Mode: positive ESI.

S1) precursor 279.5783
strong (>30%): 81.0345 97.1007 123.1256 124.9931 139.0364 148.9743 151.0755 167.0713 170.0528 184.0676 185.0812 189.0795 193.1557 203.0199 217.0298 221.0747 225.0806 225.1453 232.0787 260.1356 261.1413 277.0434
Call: Formula: undetermined. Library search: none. Observed at 2.3 min.

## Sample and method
Organism: Homo sapiens
Mass spectrometer: maXis
Clinical group: deceased
Material: skin swab
Method: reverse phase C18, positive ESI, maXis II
Treatment: decomposition of donor body outdoors
Extract: 80% methanol
Data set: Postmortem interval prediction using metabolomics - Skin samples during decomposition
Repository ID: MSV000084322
